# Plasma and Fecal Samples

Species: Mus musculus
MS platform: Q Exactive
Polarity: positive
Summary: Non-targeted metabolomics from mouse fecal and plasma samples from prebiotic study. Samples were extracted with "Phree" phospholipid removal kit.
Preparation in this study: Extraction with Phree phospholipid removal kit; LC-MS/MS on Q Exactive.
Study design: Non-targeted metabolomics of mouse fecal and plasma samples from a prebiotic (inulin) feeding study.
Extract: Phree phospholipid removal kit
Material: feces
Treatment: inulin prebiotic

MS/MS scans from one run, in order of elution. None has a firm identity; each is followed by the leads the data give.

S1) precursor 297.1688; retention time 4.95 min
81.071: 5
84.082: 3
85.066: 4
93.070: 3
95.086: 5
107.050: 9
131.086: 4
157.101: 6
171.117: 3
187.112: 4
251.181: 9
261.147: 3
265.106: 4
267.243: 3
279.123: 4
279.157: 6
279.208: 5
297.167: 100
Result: Precursor loses H2O to 279.157, 2 H2O to 261.147. Fragments with one fitting formula: 171.117 C13H15+, 157.101 C12H13+, 131.086 C10H11+, 107.050 C7H7O+, 95.086 C7H11+, 93.070 C7H9+, 85.066 C5H9O+, 84.082 C5H10N+, 81.071 C6H9+. Possible markers: 84.082 (lysine or pipecolate immonium). Formula: undetermined. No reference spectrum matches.

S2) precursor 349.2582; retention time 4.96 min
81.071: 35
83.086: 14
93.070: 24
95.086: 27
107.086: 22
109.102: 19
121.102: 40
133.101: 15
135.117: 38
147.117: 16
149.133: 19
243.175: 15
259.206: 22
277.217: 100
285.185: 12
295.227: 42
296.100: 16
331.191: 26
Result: Likely formula C18H36O6 ([M+H]+, ion C18H37O6+). A better scan would help confirm this. Estimated probability 0.83.
Peak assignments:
- 81.071 C6H9+
- 83.086 C6H11+
- 93.070 C7H9+
- 95.086 C7H11+
- 107.086 C8H11+
- 109.102 C8H13+
- 121.102 C9H13+
- 133.101 C10H13+
- 135.117 C10H15+
- 147.117 C11H15+
- 149.133 C11H17+
- 259.206 C18H27O+ loss of H10O5
- 277.217 C18H29O2+ loss of H8O4
- 295.227 C18H31O3+ loss of 3 H2O
Possible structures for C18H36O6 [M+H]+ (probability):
- 9,10,12,13-Tetrahydroxyoctadecanoic acid, CCCCCC(O)C(O)CC(O)C(O)CCCCCCCC(=O)O, p=15%
- O=C(O)CCCCCCCC(O)CCC(O)C(O)CCCCCO (in silico), p=4%
- none of these, p=81%

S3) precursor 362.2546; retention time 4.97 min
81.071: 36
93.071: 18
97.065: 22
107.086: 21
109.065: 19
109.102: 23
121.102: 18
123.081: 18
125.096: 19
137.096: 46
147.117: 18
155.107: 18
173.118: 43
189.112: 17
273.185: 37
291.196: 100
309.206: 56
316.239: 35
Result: [M+NH4]+ of C18H32O6; a weak lead is delta14-9-PhytoF, CCC(O)C=CC(O)C1CC(O)C(CCCCCCCC(=O)O)O1 or something close to it. Estimated probability 0.59.
Peak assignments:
- 81.071 C6H9+
- 93.071 C7H9+
- 97.065 C6H9O+
- 107.086 C8H11+
- 109.065 C7H9O+
- 109.102 C8H13+
- 121.102 C9H13+
- 123.081 C8H11O+
- 125.096 C8H13O+
- 137.096 C9H13O+
- 147.117 C11H15+
- 155.107 C9H15O2+
- 173.118 C9H17O3+ loss of C9H19NO3
- 189.112 C9H17O4+ loss of C9H19NO2
- 273.185 C18H25O2+ loss of H11NO4
- 291.196 C18H27O3+ loss of H9NO3
- 309.206 C18H29O4+ loss of 2 H2O + NH3
Possible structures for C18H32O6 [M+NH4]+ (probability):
- delta14-10-PhytoF, CCC(O)C=CC1OC(C(O)CCCCCCCC(=O)O)CC1O, p=13%
- delta14-9-PhytoF, CCC(O)C=CC(O)C1CC(O)C(CCCCCCCC(=O)O)O1, p=9%
- delta10-13-PhytoF, CCC1OC(C(O)C=CC(O)CCCCCCCC(=O)O)CC1O, p=4%
- FA 18:2+4O, CCC(O)C1CC(O)C(C=CC(O)CCCCCCCC(=O)O)O1, p=4%
- none of these, p=70%

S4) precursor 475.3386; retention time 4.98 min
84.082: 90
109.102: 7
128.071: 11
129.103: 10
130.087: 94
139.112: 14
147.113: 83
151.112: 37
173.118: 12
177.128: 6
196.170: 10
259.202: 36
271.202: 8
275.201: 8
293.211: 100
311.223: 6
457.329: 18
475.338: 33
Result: Tentative composition C24H47N2O7+. Estimated probability 0.59.
Peak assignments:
- 84.082 C5H10N+
- 109.102 C8H13+
- 128.071 C6H10NO2+
- 129.103 C6H13N2O+
- 130.087 C6H12NO2+
- 139.112 C9H15O+
- 147.113 C6H15N2O2+
- 151.112 C10H15O+
- 173.118 C9H17O3+
- 177.128 C12H17O+
- 196.170 C12H22NO+
- 259.202 C13H27N2O3+
- 271.202 C14H27N2O3+
- 311.223 C18H31O4+ loss of C6H16N2O3
- 457.329 C24H45N2O6+ loss of H2O
- 475.338 precursor

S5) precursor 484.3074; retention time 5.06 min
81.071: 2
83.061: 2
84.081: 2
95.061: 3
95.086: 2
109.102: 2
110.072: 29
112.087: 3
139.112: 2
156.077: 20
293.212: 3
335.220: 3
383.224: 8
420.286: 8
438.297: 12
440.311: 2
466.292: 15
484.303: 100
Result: Fragments with one fitting formula: 156.077 C6H10N3O2+, 139.112 C9H15O+, 109.102 C8H13+, 95.086 C7H11+, 95.061 C5H7N2+, 84.081 C5H10N+, 83.061 C4H7N2+, 81.071 C6H9+. Formula: undetermined. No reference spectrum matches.

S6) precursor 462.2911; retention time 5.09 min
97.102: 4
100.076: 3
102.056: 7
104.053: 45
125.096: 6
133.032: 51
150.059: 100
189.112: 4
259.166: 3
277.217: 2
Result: Tentative composition C23H44NO6S+. Estimated probability 0.72.
Peak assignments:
- 97.102 C7H13+
- 102.056 C4H8NO2+
- 104.053 C4H10NS+
- 125.096 C8H13O+
- 133.032 C5H9O2S+
- 150.059 C5H12NO2S+
- 189.112 C9H17O4+

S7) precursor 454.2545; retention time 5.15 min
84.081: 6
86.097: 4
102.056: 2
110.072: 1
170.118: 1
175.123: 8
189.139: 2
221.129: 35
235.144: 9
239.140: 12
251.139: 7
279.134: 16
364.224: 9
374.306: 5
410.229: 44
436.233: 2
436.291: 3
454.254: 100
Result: Candidate ion formulas, none certain: C22H36N3O7+ (score 0.65, explains 85%). If right, neutral C22H35N3O7, [M+H]+. If C22H36N3O7+: assigned ions: 410.229 C20H32N3O6+, 364.224 C19H30N3O4+, 279.134 C14H19N2O4+, 251.139 C13H19N2O3+, 239.140 C12H19N2O3+, 235.144 C13H19N2O2+, 221.129 C12H17N2O2+, 175.123 C11H15N2+, 102.056 C4H8NO2+, 86.097 C5H12N+, 84.081 C5H10N+. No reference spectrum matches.

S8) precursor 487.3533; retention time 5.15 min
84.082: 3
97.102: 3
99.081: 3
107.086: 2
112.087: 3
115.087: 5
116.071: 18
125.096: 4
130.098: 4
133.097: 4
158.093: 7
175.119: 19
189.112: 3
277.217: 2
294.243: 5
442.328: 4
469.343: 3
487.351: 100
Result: Precursor loses H2O to 469.343. Fragments with one fitting formula: 158.093 C6H12N3O2+, 133.097 C5H13N2O2+, 125.096 C8H13O+, 116.071 C5H10NO2+, 115.087 C5H11N2O+, 107.086 C8H11+, 99.081 C6H11O+, 97.102 C7H13+, 84.082 C5H10N+. Possible markers: 84.082 (lysine or pipecolate immonium). Formula: undetermined. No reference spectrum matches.

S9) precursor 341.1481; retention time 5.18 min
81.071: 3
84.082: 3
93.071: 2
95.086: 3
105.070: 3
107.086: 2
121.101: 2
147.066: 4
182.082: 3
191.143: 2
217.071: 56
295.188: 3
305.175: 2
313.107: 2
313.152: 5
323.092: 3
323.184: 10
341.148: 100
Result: Tentative composition C17H22N2NaO4+. Estimated probability 0.54.
Peak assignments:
- 81.071 C6H9+
- 84.082 C5H10N+
- 95.086 C7H11+
- 105.070 C8H9+
- 147.066 C6H11O4+ loss of C11H11N2Na
- 182.082 C9H12NO3+ loss of C8H10NNaO
- 217.071 C10H12NNaO3+•
- 313.152 C16H22N2NaO3+ loss of CO
- 341.148 precursor

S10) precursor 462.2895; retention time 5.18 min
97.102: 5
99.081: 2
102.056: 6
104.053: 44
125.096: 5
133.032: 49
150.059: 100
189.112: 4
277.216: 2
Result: Tentative composition C23H44NO6S+. Estimated probability 0.72.
Peak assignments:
- 97.102 C7H13+
- 102.056 C4H8NO2+
- 104.053 C4H10NS+
- 125.096 C8H13O+
- 133.032 C5H9O2S+
- 150.059 C5H12NO2S+

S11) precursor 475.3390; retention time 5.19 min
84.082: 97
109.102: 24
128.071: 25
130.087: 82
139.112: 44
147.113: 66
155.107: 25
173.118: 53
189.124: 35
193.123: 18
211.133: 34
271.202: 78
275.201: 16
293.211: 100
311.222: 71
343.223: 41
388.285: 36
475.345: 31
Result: Fragments with one fitting formula: 155.107 C9H15O2+, 147.113 C6H15N2O2+, 139.112 C9H15O+, 130.087 C6H12NO2+, 128.071 C6H10NO2+, 109.102 C8H13+, 84.082 C5H10N+. Possible markers: 84.082 (lysine or pipecolate immonium). Candidate ion formulas, none certain: C24H47N2O7+ (score 0.22, explains 83%). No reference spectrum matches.

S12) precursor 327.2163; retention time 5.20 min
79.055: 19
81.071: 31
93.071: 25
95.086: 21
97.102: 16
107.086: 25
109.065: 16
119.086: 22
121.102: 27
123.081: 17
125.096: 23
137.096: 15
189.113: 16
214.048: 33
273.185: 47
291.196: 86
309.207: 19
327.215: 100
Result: Precursor loses H2O to 309.207, 2 H2O to 291.196, 3 H2O to 273.185. Fragments with one fitting formula: 137.096 C9H13O+, 125.096 C8H13O+, 123.081 C8H11O+, 121.102 C9H13+, 119.086 C9H11+, 109.065 C7H9O+, 107.086 C8H11+, 97.102 C7H13+, 95.086 C7H11+, 93.071 C7H9+, 81.071 C6H9+, 79.055 C6H7+. Formula: undetermined. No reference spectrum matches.

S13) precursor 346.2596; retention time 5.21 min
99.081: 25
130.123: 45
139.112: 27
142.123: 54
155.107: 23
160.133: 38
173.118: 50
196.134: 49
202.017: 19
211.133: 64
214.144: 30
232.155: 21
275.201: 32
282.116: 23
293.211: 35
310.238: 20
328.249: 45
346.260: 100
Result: Likely formula C18H35NO5 ([M+H]+, ion C18H36NO5+). Estimated probability 0.86.
Peak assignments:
- 99.081 C6H11O+
- 130.123 C7H16NO+
- 139.112 C9H15O+
- 142.123 C8H16NO+
- 155.107 C9H15O2+ loss of C9H21NO3
- 160.133 C8H18NO2+ loss of C10H18O3
- 173.118 C9H17O3+ loss of C9H19NO2
- 214.144 C11H20NO3+ loss of C7H16O2
- 232.155 C11H22NO4+ loss of C7H14O
- 275.201 C18H27O2+ loss of H9NO3
- 293.211 C18H29O3+ loss of 2 H2O + NH3
- 310.238 C18H32NO3+ loss of 2 H2O
- 328.249 C18H34NO4+ loss of H2O
- 346.260 precursor

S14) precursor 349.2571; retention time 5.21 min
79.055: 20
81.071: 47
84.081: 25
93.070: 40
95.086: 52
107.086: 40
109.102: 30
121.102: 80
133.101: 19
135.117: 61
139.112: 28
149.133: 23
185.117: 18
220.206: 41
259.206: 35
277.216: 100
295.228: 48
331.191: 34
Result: Fragments with one fitting formula: 149.133 C11H17+, 135.117 C10H15+, 133.101 C10H13+, 121.102 C9H13+, 109.102 C8H13+, 107.086 C8H11+, 95.086 C7H11+, 93.070 C7H9+, 84.081 C5H10N+, 81.071 C6H9+, 79.055 C6H7+. Possible markers: 84.081 (lysine or pipecolate immonium). Formula: undetermined. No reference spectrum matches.

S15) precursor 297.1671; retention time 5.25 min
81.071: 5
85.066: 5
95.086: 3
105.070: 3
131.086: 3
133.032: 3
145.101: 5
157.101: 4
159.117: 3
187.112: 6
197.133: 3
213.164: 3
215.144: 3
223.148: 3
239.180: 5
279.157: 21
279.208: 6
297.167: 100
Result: Tentative composition C14H26NaO5+. Estimated probability 0.66.
Peak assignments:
- 81.071 C6H9+
- 85.066 C5H9O+
- 95.086 C7H11+
- 105.070 C8H9+ loss of C6H17NaO5
- 131.086 C10H11+ loss of C4H15NaO5
- 145.101 C11H13+ loss of C3H13NaO5
- 157.101 C12H13+ loss of C2H13NaO5
- 159.117 C12H15+ loss of C2H11NaO5
- 187.112 C13H15O+ loss of CH11NaO4
- 279.157 C14H24NaO4+ loss of H2O
- 297.167 precursor

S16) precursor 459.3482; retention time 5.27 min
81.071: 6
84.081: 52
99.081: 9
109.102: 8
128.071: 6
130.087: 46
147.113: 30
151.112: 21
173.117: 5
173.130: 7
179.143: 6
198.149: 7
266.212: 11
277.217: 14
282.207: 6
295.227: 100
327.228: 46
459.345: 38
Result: Fragments with one fitting formula: 151.112 C10H15O+, 147.113 C6H15N2O2+, 130.087 C6H12NO2+, 128.071 C6H10NO2+, 109.102 C8H13+, 99.081 C6H11O+, 84.081 C5H10N+, 81.071 C6H9+. Possible markers: 84.081 (lysine or pipecolate immonium). Formula: undetermined. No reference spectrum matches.

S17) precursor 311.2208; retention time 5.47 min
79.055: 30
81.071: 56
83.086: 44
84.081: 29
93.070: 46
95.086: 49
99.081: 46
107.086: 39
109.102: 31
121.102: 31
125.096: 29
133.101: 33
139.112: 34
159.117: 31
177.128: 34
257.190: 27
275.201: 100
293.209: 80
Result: Precursor loses 2 H2O to 275.201, 3 H2O to 257.190. Fragments with one fitting formula: 139.112 C9H15O+, 133.101 C10H13+, 125.096 C8H13O+, 121.102 C9H13+, 109.102 C8H13+, 107.086 C8H11+, 99.081 C6H11O+, 95.086 C7H11+, 93.070 C7H9+, 84.081 C5H10N+, 83.086 C6H11+, 81.071 C6H9+, 79.055 C6H7+. Possible markers: 84.081 (lysine or pipecolate immonium). Formula: undetermined. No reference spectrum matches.

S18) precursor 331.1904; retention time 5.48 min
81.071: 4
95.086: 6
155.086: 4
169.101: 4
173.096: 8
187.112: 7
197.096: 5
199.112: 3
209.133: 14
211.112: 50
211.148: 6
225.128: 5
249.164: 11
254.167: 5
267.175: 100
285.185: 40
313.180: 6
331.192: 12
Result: [M+H]+ of C20H26O4; a weak lead is 15-Hydroxy-7-oxodehydroabietic acid, CC(C)(O)c1ccc2c(c1)C(=O)CC1C(C)(C(=O)O)CCCC21C or something close to it. Estimated probability 0.67.
Peak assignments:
- 81.071 C6H9+
- 95.086 C7H11+
- 155.086 C12H11+ loss of C8H16O4
- 169.101 C13H13+ loss of C7H14O4
- 173.096 C12H13O+ loss of C8H14O3
- 187.112 C13H15O+ loss of C7H12O3
- 197.096 C14H13O+ loss of C6H14O3
- 209.133 C16H17+ loss of C4H10O4
- 211.112 C15H15O+ loss of C5H12O3
- 211.148 C16H19+ loss of C4H8O4
- 225.128 C16H17O+ loss of C4H10O3
- 249.164 C19H21+ loss of CH6O4
- 267.175 C19H23O+ loss of CH2O2 + H2O
- 285.185 C19H25O2+ loss of CH2O2
- 313.180 C20H25O3+ loss of H2O
- 331.192 precursor
Possible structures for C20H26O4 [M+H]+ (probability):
- 15-Hydroxy-7-oxodehydroabietic acid, CC(C)(O)c1ccc2c(c1)C(=O)CC1C(C)(C(=O)O)CCCC21C, p=24%
- C=C(CO)c1ccc2c(c1)C(O)CC1C(C)(C(=O)O)CCCC21C, p=12%
- none of these, p=64%

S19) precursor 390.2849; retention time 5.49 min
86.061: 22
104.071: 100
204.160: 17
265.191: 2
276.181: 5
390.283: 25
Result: Tentative composition C20H40NO6+. A better scan would help confirm this. Estimated probability 0.75.
Peak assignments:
- 86.061 C4H8NO+
- 104.071 C4H10NO2+
- 204.160 C10H22NO3+ loss of C10H18O3
- 276.181 C13H26NO5+ loss of C7H14O
- 390.283 precursor

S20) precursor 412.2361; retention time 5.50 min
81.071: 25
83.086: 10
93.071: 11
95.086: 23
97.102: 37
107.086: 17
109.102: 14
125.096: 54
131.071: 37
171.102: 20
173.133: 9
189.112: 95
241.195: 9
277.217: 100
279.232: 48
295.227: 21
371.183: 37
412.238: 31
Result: Tentative composition C18H38NO7S+. Estimated probability 0.72.
Peak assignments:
- 81.071 C6H9+
- 83.086 C6H11+
- 93.071 C7H9+
- 95.086 C7H11+
- 97.102 C7H13+
- 107.086 C8H11+
- 109.102 C8H13+
- 125.096 C8H13O+
- 131.071 C6H11O3+
- 171.102 C9H15O3+
- 173.133 C13H17+
- 189.112 C9H17O4+
- 412.238 precursor

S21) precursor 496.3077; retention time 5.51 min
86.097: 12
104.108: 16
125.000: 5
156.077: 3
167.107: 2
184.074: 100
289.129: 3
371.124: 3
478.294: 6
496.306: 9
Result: Fragments with one fitting formula: 104.108 C5H14NO+, 86.097 C5H12N+. Possible markers: 104.108 (choline). Formula: undetermined. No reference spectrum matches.

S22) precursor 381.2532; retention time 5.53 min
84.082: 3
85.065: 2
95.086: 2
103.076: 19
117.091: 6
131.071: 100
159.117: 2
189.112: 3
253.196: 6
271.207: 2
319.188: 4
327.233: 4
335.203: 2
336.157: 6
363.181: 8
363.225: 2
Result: Fragments with one fitting formula: 131.071 C6H11O3+, 117.091 C6H13O2+, 103.076 C5H11O2+. Formula: undetermined. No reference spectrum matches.

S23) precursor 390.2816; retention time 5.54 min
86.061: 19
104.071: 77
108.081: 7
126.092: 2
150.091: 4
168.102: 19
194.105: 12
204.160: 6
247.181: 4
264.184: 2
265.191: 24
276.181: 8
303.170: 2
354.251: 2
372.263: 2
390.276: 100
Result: Fragments with one fitting formula: 108.081 C7H10N+, 104.071 C4H10NO2+, 86.061 C4H8NO+. Formula: undetermined. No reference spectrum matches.

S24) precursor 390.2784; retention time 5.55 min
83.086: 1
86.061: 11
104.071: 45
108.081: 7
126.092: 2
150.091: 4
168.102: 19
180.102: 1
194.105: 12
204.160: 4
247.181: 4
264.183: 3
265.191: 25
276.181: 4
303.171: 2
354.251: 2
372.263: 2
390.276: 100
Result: Fragments with one fitting formula: 108.081 C7H10N+, 104.071 C4H10NO2+, 86.061 C4H8NO+. Formula: undetermined. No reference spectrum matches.

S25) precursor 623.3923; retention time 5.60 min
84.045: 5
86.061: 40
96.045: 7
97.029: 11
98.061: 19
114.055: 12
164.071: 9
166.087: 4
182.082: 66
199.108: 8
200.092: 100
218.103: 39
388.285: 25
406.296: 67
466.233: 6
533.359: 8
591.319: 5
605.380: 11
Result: Fragments with one fitting formula: 114.055 C5H8NO2+, 98.061 C5H8NO+, 97.029 C5H5O2+, 96.045 C5H6NO+, 86.061 C4H8NO+. Candidate ion formulas, none certain: C33H55N2O9+ (score 0.34, explains 97%). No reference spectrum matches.
